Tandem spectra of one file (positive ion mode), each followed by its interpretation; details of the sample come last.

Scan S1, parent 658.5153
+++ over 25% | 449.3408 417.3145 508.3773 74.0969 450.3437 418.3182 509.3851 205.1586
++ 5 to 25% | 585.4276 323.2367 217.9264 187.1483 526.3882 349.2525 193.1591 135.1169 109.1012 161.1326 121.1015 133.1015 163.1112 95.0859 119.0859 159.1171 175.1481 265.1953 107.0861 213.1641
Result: Small ions: 161.1326 C12H17+, 159.1171 C12H15+, 119.0859 C9H11+, 109.1012 C8H13+, 107.0861 C8H11+, 95.0859 C7H11+, 74.0969 C4H12N+. Observed at 6.6 min.

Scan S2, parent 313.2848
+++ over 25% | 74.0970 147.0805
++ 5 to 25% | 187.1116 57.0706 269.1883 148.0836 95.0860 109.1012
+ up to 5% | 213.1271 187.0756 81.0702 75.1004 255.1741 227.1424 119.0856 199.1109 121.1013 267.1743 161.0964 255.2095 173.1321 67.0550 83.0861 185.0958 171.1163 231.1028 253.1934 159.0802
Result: Best ion formula, uncertain: C18H37N2O2+. Another ion of the same compound would help confirm this. Observed at 6.5 min.
Fragment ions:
57.0706 = C4H9+
74.0970 = C4H12N+
81.0702 = C6H9+
95.0860 = C7H11+
109.1012 = C8H13+
119.0856 = C9H11+
147.0805 = C10H11O+

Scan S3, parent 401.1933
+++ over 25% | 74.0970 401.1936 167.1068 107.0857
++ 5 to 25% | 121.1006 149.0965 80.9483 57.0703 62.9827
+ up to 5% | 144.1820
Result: Composition C21H30NaO6+; not identified further. Another ion of the same compound would help confirm this. Observed at 6.5 min.

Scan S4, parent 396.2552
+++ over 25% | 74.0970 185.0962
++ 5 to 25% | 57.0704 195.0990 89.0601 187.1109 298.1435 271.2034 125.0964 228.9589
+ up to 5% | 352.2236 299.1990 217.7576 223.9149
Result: Small ions: 125.0964 C8H13O+, 89.0601 C4H9O2+, 74.0970 C4H12N+. Observed at 6.6 min.

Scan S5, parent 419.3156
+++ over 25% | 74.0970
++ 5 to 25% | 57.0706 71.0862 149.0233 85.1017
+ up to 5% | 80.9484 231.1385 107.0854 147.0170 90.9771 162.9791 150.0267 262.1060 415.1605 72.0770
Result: Composition C26H43O4+; not identified further. Some main peaks are unassigned, so the spectrum may be mixed. Observed at 6.6 min.

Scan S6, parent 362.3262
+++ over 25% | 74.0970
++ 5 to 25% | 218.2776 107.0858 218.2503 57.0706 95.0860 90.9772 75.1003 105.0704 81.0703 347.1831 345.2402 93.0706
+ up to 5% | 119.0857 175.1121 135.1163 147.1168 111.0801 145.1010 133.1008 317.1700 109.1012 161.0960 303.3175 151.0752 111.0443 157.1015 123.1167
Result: Best ion formula, uncertain: C20H44NO4+. Observed at 6.5 min.
Fragment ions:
57.0706 = C4H9+
74.0970 = C4H12N+
81.0703 = C6H9+
93.0706 = C7H9+
95.0860 = C7H11+
105.0704 = C8H9+
107.0858 = C8H11+
111.0801 = C7H11O+
119.0857 = C9H11+
145.1010 = C11H13+
147.1168 = C11H15+

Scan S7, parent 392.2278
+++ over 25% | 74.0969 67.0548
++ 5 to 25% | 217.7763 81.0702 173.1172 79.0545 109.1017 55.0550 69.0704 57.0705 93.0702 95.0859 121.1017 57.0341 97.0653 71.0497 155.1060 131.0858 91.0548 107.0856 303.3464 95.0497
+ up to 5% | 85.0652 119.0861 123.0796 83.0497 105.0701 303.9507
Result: Best ion formula, uncertain: C18H34NO8+. Observed at 6.5 min.
Fragment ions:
55.0550 = C4H7+
57.0341 = C3H5O+
57.0705 = C4H9+
67.0548 = C5H7+
69.0704 = C5H9+
71.0497 = C4H7O+
74.0969 = C4H12N+
79.0545 = C6H7+
81.0702 = C6H9+
83.0497 = C5H7O+
85.0652 = C5H9O+
91.0548 = C7H7+
93.0702 = C7H9+
95.0497 = C6H7O+
95.0859 = C7H11+
97.0653 = C6H9O+
105.0701 = C8H9+
107.0856 = C8H11+
109.1017 = C8H13+
119.0861 = C9H11+
123.0796 = C8H11O+
131.0858 = C10H11+
155.1060 = C9H15O2+
173.1172 = C9H17O3+

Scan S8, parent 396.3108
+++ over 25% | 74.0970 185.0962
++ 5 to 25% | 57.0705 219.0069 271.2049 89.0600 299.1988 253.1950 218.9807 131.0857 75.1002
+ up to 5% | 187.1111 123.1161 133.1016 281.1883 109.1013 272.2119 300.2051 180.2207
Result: Best ion formula, uncertain: C23H42NO4+. Observed at 6.6 min.
Fragment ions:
57.0705 = C4H9+
74.0970 = C4H12N+
131.0857 = C10H11+
185.0962 = C13H13O+
187.1111 = C13H15O+

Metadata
Source given for the study: environmental samples
Mass spectrometer: Q Exactive HF
Preparation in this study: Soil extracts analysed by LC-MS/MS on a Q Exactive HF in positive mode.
Material: forest soil
Setting: forest
Method: positive mode LC-MS/MS, Q Exactive HF
Data set: Tuebingen Forest Soil Meta-Metabolome
Keywords: Soil, Meta-Metabolome
